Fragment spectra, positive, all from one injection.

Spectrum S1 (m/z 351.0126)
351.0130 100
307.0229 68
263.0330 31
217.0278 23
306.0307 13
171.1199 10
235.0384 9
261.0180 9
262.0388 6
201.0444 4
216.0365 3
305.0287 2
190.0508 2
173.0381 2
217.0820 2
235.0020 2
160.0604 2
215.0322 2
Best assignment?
Reads as iron adduct ion (FeC12H16O7Na+). Estimated probability 0.79. tR 2.2 min.

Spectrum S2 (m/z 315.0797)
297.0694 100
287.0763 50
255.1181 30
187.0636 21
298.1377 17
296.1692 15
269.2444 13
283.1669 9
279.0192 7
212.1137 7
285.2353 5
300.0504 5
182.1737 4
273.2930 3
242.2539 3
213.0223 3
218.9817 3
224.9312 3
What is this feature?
Composition C10H16N2NaO8+; not identified further. This ion alone may not settle the call. tR 2.4 min.

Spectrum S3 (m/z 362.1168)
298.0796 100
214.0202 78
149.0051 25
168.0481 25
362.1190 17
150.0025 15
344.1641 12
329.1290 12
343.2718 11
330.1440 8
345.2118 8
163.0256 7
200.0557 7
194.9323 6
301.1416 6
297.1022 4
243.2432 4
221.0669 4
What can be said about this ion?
Composition C17H20N3O4S+; not identified further. A better scan would help confirm this. tR 2.4 min.

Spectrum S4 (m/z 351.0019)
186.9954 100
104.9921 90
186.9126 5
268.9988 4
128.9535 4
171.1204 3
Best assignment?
Reads as salt cluster ion (C8H12O8Na5+). Estimated probability 0.97. tR 2.6 min.

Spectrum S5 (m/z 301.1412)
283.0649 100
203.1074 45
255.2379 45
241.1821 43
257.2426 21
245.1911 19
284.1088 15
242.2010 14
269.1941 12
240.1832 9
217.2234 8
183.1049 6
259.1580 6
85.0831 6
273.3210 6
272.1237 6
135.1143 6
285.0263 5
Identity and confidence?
Best ion formula, uncertain: C16H22NaO4+. This ion alone may not settle the call. Some main peaks are unassigned, so the spectrum may be mixed. tR 2.8 min.

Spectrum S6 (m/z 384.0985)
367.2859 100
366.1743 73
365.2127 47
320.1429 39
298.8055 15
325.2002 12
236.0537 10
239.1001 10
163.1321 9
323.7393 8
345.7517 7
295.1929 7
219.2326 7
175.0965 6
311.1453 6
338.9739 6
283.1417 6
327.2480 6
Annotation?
Composition C17H19N3NaO4S+; not identified further. A better scan would help confirm this. Some main peaks are unassigned, so the spectrum may be mixed. tR 3.0 min.

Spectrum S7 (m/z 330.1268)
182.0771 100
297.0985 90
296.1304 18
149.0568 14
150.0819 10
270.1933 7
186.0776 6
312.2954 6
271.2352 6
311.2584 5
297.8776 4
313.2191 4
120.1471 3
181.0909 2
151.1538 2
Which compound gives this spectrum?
Composition C17H20N3O2S+; not identified further. A better scan would help confirm this. tR 3.2 min.

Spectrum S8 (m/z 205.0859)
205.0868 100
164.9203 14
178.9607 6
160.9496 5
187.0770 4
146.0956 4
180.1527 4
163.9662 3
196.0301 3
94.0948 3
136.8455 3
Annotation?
Best ion formula, uncertain: C12H13O3+. A better scan would help confirm this. tR 3.2 min.

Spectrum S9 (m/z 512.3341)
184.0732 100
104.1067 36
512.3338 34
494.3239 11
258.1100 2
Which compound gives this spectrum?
Tentatively the lipid LPC 16:0;O (C24H50NO8P, [M+H]+). Estimated probability 0.99. tR 3.6 min.
Peaks: 104.1067 C5H14NO+; 184.0732 C5H15NO4P+; 494.3239 C24H49NO7P+; 512.3338 precursor

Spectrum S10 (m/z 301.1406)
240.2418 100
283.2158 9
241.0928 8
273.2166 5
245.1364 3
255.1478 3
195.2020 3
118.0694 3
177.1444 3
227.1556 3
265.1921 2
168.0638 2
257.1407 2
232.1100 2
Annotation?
Composition C16H22NaO4+; not identified further. This ion alone may not settle the call. Some main peaks are unassigned, so the spectrum may be mixed. tR 4.7 min.

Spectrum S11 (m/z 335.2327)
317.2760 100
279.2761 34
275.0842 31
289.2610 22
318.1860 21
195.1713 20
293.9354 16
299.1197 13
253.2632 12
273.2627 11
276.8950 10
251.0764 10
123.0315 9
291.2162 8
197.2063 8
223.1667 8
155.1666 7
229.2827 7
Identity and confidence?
Best ion formula, uncertain: C19H31N2O3+. A better scan would help confirm this. Some main peaks are unassigned, so the spectrum may be mixed. tR 5.2 min.

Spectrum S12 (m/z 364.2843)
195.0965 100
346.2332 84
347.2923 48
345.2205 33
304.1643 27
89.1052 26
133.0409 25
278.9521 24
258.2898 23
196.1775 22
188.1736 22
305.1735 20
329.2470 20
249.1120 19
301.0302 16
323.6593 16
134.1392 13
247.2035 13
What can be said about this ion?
Best ion formula, uncertain: C22H38NO3+. A better scan would help confirm this. Some main peaks are unassigned, so the spectrum may be mixed. tR 5.2 min.

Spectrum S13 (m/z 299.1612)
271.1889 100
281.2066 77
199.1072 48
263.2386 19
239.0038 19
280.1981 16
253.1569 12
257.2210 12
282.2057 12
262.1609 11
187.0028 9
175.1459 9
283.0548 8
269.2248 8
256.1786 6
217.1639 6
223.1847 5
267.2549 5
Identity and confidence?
Composition C17H24NaO3+; not identified further. This ion alone may not settle the call. Some main peaks are unassigned, so the spectrum may be mixed. tR 5.2 min.

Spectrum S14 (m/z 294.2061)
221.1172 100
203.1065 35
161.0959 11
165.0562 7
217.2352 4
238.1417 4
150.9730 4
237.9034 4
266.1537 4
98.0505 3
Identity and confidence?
Best ion formula, uncertain: C17H28NO3+. This ion alone may not settle the call. Estimated probability 0.66. tR 5.3 min.
Peaks: 161.0959 C11H13O+; 221.1172 C13H17O3+

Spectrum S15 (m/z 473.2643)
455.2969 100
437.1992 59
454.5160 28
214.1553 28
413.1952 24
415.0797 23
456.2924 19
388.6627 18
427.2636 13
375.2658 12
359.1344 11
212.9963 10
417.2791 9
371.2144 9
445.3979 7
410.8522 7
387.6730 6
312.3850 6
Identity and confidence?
Best ion formula, uncertain: C26H37N2O6+. A better scan would help confirm this. Some main peaks are unassigned, so the spectrum may be mixed. tR 5.5 min.

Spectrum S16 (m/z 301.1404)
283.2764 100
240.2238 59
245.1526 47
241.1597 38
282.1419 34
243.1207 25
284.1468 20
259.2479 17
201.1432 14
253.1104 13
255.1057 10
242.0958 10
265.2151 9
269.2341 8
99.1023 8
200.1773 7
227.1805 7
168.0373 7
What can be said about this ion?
Best ion formula, uncertain: C16H22NaO4+. tR 6.1 min.

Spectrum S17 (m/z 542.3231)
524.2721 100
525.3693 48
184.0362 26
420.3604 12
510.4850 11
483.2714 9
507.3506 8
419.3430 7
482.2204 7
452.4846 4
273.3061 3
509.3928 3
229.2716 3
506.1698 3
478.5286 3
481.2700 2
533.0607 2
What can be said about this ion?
Composition C28H49NO7P+; not identified further. A better scan would help confirm this. Some main peaks are unassigned, so the spectrum may be mixed. tR 6.1 min.

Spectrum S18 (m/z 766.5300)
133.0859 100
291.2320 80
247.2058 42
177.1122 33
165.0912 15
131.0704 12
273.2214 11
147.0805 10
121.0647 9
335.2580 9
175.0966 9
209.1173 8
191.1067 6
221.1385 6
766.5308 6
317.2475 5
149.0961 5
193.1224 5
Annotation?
[M+NH4]+ of C39H72O13; a weak lead is CCCCCCCCCc1ccc(OCCOCCOCCOCCOCCOCCOCCOCCOCCOCCOCCOCCO)cc1 or something close to it. Likely class: Phenol ethers. Estimated probability 0.53. tR 6.1 min.
Peaks: 121.0647 C8H9O+; 131.0704 C6H11O3+; 133.0859 C6H13O3+; 147.0805 C10H11O+; 149.0961 C10H13O+; 165.0912 C10H13O2+; 175.0966 C8H15O4+; 177.1122 C8H17O4+; 191.1067 C12H15O2+; 193.1224 C12H17O2+; 209.1173 C12H17O3+; 221.1385 C10H21O5+; 247.2058 C17H27O+; 273.2214 C19H29O+; 291.2320 C19H31O2+; 317.2475 C21H33O2+; 335.2580 C21H35O3+; 766.5308 precursor
Ranked candidates for C39H72O13 [M+NH4]+: CCCCCCCCCc1ccc(OCCOCCOCCOCCOCCOCCOCCOCCOCCOCCOCCOCCO)cc1 36%; CCC(C)CCC(CC)c1ccc(OCCOCCOCCOCCOCCOCCOCCOCCOCCOCCOCCOCCO)cc1 4%; CCCCCCC(C)(C)c1ccc(OCCOCCOCCOCCOCCOCCOCCOCCOCCOCCOCCOCCO)cc1 3%; other 57%

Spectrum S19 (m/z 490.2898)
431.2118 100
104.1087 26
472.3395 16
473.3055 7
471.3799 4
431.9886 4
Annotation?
Tentatively the lipid LPC 14:0 (C22H46NO7P, [M+Na]+). Some main peaks are unassigned, so the spectrum may be mixed. tR 6.2 min.

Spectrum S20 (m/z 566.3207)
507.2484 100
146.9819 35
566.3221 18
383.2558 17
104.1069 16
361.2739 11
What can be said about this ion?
Likely the lipid LPC 20:4 (C28H50NO7P, [M+Na]+). Estimated probability 0.87. tR 6.5 min.
Peaks: 104.1069 C5H14NO+; 146.9819 C2H5NaO4P+; 361.2739 C23H37O3+; 507.2484 C25H41NaO7P+; 566.3221 precursor

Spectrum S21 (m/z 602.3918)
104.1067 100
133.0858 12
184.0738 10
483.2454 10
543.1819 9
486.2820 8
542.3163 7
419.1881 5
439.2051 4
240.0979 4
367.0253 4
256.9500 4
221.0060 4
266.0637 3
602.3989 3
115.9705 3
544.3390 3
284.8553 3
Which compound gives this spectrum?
By mass alone: 133.0858 C6H13O3+, 104.1067 C5H14NO+. Often a marker: 104.1067 (choline); isomers are possible. tR 6.6 min.

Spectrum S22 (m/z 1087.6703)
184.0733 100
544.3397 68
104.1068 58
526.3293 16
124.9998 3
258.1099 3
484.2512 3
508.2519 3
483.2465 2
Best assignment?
Best ion formula, uncertain: C56H101N2O14P2+. Estimated probability 0.59. tR 6.7 min.
Peaks: 104.1068 C5H14NO+; 184.0733 C5H15NO4P+

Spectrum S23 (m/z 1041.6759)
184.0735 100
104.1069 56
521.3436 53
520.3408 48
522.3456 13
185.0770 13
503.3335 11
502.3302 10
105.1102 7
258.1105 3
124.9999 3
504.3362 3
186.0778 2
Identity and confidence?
Best ion formula, uncertain: C52H101N2O14P2+. The selected precursor is its M+2 isotope peak. Estimated probability 0.81. tR 6.8 min.

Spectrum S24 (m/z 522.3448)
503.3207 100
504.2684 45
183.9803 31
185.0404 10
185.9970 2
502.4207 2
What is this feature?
Composition C26H51NO7P+; not identified further. The selected precursor is its M+2 isotope peak. tR 6.8 min.

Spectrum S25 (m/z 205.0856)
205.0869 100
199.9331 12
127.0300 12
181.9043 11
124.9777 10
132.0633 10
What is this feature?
Best ion formula, uncertain: C12H13O3+. A better scan would help confirm this. tR 7.1 min.

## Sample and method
Species: Homo sapiens
Sample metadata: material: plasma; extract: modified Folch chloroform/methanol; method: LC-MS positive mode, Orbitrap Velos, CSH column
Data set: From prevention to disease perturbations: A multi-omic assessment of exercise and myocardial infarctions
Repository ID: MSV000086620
